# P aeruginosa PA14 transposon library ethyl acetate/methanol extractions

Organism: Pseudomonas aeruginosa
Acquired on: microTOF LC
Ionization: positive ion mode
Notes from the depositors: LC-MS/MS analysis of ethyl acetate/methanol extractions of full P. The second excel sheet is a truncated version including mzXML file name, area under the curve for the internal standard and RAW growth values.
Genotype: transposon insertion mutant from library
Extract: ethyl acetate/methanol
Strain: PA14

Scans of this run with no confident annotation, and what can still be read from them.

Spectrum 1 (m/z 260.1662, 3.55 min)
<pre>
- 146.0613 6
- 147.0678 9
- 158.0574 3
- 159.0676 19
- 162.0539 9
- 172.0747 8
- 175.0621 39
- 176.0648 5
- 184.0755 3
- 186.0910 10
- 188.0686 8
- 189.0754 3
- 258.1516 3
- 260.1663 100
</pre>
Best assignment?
Reads as calcium adduct ion (CaC15H26N+).

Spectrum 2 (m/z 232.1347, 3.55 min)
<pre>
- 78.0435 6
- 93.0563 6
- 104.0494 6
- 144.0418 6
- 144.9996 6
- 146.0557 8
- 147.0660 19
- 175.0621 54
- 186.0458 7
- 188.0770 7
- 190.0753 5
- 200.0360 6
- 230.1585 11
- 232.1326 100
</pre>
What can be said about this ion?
C14H18NO2+; most likely C14H17NO2 as [M+H]+. No structure assigned. A better scan would help confirm this.
Annotated peaks: 104.0494 C7H6N+; 232.1326 C14H18NO2+ precursor

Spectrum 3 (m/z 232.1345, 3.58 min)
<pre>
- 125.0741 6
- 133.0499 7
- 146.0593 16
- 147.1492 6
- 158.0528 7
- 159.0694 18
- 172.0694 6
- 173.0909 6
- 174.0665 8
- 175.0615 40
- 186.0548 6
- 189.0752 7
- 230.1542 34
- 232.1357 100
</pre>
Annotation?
C14H18NO2+; most likely C14H17NO2 as [M+H]+. No structure assigned.

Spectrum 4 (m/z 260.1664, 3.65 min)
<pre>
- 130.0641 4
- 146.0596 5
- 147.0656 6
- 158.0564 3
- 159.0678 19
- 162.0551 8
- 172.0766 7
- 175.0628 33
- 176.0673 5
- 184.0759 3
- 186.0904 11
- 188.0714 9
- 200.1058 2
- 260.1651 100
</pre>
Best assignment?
Reads as calcium adduct ion (CaC15H26N+).

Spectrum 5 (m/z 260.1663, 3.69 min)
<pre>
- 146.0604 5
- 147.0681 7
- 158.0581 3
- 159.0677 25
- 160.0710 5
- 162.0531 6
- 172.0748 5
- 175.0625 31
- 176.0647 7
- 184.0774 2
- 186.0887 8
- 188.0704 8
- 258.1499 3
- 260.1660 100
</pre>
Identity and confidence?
Reads as calcium adduct ion (CaC15H26N+).

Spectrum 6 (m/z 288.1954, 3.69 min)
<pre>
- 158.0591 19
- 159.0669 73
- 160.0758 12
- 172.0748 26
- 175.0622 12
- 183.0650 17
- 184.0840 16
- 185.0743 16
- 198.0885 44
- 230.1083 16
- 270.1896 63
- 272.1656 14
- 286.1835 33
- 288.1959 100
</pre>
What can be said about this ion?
The ion is C18H26NO2+.

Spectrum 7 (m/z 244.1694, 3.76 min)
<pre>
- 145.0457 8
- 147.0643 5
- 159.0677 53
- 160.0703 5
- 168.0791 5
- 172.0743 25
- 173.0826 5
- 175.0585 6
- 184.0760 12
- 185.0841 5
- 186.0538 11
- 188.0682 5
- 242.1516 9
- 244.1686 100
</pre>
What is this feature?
[M+H]+ of C16H21NO, probably HHQ, CCCCCCCc1cc(=O)c2ccccc2[nH]1.
Annotated peaks: 172.0743 C11H10NO+ (loss of C5H12); 244.1686 C16H22NO+ precursor
Candidates for C16H21NO [M+H]+, with the chance of each: HHQ, CCCCCCCc1cc(=O)c2ccccc2[nH]1, p=83%; other, p=17%

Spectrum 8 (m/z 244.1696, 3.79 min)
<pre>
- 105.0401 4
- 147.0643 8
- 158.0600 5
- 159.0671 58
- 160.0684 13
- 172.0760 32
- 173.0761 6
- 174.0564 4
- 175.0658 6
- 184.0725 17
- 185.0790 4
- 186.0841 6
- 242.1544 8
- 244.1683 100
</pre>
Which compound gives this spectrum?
Ion formula probably C16H22NO+. A better scan would help confirm this.
Annotated peaks: 158.0600 C10H8NO+ (loss of C6H14); 172.0760 C11H10NO+ (loss of C5H12); 244.1683 C16H22NO+ precursor
Candidates for C16H21NO [M+H]+, with the chance of each: HHQ, CCCCCCCc1cc(=O)c2ccccc2[nH]1, p=11%; 2-(5-methylhexyl)-1H-quinolin-4-one, CC(C)CCCCc1cc(=O)c2ccccc2[nH]1, p=5%; other, p=84%

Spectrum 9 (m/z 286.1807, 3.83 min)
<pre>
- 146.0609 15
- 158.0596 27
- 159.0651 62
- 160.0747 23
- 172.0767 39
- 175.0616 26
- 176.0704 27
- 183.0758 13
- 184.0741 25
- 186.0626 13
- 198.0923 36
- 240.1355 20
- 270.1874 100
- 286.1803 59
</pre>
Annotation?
Ion formula probably C18H24NO2+. A better scan would help confirm this.

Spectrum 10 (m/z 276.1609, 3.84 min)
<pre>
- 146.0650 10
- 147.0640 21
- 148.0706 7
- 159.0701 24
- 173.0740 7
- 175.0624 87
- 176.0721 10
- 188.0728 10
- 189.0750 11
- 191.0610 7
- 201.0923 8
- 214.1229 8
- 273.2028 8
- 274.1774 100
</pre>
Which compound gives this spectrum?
C16H22NO3+; most likely C16H21NO3 as [M+H]+. No structure assigned. Some main peaks are unassigned, so the spectrum may be mixed.

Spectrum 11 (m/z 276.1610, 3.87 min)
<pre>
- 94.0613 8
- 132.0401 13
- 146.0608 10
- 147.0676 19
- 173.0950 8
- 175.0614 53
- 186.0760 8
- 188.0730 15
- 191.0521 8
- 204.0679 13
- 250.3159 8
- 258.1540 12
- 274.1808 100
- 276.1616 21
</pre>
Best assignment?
Ion formula probably C16H22NO3+. A better scan would help confirm this.

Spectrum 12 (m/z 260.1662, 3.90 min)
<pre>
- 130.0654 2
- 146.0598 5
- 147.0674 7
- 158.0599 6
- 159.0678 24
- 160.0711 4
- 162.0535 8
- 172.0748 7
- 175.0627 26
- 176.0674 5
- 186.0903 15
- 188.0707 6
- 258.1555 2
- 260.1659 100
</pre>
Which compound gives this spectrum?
Reads as calcium adduct ion (CaC15H26N+).

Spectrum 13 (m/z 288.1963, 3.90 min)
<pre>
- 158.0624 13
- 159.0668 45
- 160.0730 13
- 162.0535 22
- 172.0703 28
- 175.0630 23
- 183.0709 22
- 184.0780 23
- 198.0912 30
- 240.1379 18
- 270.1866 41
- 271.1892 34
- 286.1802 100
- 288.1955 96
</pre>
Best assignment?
The ion is C18H26NO2+.

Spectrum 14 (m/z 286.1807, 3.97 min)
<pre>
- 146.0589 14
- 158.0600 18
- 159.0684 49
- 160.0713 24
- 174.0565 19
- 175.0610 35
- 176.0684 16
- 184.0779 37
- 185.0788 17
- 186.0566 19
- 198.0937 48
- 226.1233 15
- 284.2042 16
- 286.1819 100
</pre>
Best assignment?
Tentatively 1-hydroxy-2-(non-1-en-1-yl)quinolin-4-one, CCCCCCCC=Cc1cc(=O)c2ccccc2n1O (C18H23NO2, [M+H]+). Class: Quinolines and derivatives.
Annotated peaks: 146.0589 C9H8NO+; 158.0600 C10H8NO+; 174.0565 C10H8NO2+; 186.0566 C11H8NO2+; 198.0937 C13H12NO+ (loss of C5H12O); 226.1233 C15H16NO+ (loss of C3H8O); 286.1819 C18H24NO2+ precursor
Candidates for C18H23NO2 [M+H]+, with the chance of each: 1-hydroxy-2-(non-1-en-1-yl)quinolin-4-one, CCCCCCCC=Cc1cc(=O)c2ccccc2n1O, p=55%; CCCCCC=CCc1c(C)c(O)c2ccccc2[n+]1[O-], p=17%; other, p=28%

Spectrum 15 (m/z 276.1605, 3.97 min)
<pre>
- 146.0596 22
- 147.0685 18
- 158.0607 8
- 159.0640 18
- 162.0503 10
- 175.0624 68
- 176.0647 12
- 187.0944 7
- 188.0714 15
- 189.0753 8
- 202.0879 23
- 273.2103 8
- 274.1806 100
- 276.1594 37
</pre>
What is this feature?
Ion formula probably C16H22NO3+. A better scan would help confirm this.
Annotated peaks: 146.0596 C9H8NO+; 158.0607 C10H8NO+; 188.0714 C11H10NO2+ (loss of C5H12O); 202.0879 C12H12NO2+ (loss of C4H10O); 276.1594 C16H22NO3+ precursor
Candidates, with the chance of each: 2-heptyl-1,3-dihydroxyquinolin-4-one, CCCCCCCc1c(O)c(=O)c2ccccc2n1O as [M+H]+, p=10%; 1-hydroxy-2-(7-hydroxyheptyl)quinolin-1-ium-4-ol, OCCCCCCCc1cc(O)c2ccccc2[n+]1O as [M+H]+, p=8%; 3-hydroxy-2-(7-hydroxyheptyl)-1H-quinolin-4-one, OCCCCCCCc1nc2ccccc2c(O)c1O as [M+H]+ (in silico), p=8%; other, p=74%

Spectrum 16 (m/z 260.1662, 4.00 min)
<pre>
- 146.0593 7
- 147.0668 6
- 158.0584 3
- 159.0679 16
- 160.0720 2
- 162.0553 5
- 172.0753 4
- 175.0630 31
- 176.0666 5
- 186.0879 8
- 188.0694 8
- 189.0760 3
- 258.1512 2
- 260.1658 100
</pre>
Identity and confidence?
Reads as calcium adduct ion (CaC15H26N+).

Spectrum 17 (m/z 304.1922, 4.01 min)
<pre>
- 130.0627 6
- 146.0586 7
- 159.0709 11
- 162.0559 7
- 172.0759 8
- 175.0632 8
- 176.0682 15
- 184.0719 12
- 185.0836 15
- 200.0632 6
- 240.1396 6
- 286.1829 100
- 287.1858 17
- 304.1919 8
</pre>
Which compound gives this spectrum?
Ion formula probably C18H26NO3+.
Annotated peaks: 146.0586 C9H8NO+; 162.0559 C9H8NO2+; 172.0759 C11H10NO+; 240.1396 C16H18NO+ (loss of C2H8O2); 286.1829 C18H24NO2+ (loss of H2O); 304.1919 C18H26NO3+ precursor

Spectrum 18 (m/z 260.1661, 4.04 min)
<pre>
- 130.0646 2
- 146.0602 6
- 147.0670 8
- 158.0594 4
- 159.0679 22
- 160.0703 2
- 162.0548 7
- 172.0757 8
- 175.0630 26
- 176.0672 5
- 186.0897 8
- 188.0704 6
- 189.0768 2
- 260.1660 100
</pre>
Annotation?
Reads as calcium adduct ion (CaC15H26N+).

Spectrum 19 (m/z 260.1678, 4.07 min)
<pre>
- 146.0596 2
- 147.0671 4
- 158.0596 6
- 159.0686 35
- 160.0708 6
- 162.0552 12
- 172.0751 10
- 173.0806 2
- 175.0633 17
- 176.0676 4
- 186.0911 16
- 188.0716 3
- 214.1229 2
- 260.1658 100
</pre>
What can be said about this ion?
Reads as calcium adduct ion (CaC15H26N+).

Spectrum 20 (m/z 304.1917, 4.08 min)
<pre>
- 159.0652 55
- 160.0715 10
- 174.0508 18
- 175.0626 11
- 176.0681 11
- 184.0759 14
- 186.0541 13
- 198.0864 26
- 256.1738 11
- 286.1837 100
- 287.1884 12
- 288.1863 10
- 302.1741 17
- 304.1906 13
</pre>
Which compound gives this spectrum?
Ion formula probably C18H26NO3+. A better scan would help confirm this. Some main peaks are unassigned, so the spectrum may be mixed.

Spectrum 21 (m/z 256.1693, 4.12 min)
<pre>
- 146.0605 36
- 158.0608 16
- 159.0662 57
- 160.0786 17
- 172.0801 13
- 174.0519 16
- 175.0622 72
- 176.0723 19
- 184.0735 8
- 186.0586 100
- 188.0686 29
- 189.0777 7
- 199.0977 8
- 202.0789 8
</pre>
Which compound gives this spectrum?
Ion formula probably C17H22NO+. A better scan would help confirm this. Some main peaks are unassigned, so the spectrum may be mixed.

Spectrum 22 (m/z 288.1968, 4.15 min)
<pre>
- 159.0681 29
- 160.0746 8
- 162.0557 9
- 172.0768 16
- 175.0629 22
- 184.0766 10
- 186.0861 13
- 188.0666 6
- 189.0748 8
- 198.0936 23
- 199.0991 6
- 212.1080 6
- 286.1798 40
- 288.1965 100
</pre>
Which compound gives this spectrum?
The ion is C18H26NO2+.

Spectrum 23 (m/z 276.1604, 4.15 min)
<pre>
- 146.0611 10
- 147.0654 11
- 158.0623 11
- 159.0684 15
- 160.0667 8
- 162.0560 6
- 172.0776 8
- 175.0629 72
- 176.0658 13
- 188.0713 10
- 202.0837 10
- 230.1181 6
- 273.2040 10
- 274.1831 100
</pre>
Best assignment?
Ion formula probably C16H22NO3+. A better scan would help confirm this. Some main peaks are unassigned, so the spectrum may be mixed.

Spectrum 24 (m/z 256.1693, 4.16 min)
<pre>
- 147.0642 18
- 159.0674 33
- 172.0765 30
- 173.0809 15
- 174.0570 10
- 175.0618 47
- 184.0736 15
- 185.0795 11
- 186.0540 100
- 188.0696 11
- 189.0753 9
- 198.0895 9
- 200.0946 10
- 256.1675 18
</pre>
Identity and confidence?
Reads as calcium adduct ion (CaC13H28O2+).

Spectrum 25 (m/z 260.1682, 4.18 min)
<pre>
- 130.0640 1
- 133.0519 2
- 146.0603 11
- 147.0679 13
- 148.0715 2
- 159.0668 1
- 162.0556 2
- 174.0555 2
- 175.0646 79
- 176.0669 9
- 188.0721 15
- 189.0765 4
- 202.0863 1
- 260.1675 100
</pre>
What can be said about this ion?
C16H22NO2+; most likely C16H21NO2 as [M+H]+. No structure assigned.
Annotated peaks: 146.0603 C9H8NO+; 188.0721 C11H10NO2+ (loss of C5H12); 260.1675 C16H22NO2+ precursor
Candidates for C16H21NO2 [M+H]+, with the chance of each: 2-heptyl-3-hydroxy-4(1H)-Quinolone, CCCCCCCc1nc2ccccc2c(O)c1O, p=25%; other, p=75%

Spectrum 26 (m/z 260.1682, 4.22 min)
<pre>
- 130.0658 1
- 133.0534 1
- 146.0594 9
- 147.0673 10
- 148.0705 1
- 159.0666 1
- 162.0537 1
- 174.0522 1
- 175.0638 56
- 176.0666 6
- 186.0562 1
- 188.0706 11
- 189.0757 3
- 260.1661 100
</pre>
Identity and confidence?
C16H22NO2+; most likely C16H21NO2 as [M+H]+. No structure assigned.
Annotated peaks: 146.0594 C9H8NO+; 188.0706 C11H10NO2+ (loss of C5H12); 260.1661 C16H22NO2+ precursor
Candidates for C16H21NO2 [M+H]+, with the chance of each: 2-heptyl-3-hydroxy-4(1H)-Quinolone, CCCCCCCc1nc2ccccc2c(O)c1O, p=25%; other, p=75%

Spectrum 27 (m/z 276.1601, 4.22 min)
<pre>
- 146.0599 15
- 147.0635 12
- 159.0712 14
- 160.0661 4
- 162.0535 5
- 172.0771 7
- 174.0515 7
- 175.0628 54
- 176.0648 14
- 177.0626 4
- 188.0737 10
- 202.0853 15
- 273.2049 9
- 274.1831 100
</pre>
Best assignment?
The ion is C16H22NO3+. A better scan would help confirm this. Some main peaks are unassigned, so the spectrum may be mixed.

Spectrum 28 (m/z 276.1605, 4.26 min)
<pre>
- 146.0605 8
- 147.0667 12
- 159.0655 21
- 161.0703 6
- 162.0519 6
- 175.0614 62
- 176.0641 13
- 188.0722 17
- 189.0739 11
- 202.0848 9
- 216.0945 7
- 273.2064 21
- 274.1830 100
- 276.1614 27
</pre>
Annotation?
C16H22NO3+; most likely C16H21NO3 as [M+H]+. No structure assigned. Some main peaks are unassigned, so the spectrum may be mixed.

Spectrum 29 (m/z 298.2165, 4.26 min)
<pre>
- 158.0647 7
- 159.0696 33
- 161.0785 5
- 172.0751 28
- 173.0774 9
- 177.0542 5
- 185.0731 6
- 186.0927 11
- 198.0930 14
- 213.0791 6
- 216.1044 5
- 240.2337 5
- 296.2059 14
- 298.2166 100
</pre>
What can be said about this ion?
C20H28NO+; most likely C20H27NO as [M+H]+. No structure assigned.
Annotated peaks: 172.0751 C11H10NO+; 186.0927 C12H12NO+; 198.0930 C13H12NO+; 298.2166 C20H28NO+ precursor
Candidates for C20H27NO [M+H]+, with the chance of each: 2-[(Z)-undec-4-enyl]-1H-quinolin-4-one, CCCCCCC=CCCCc1cc(=O)c2ccccc2[nH]1, p=30%; other, p=70%
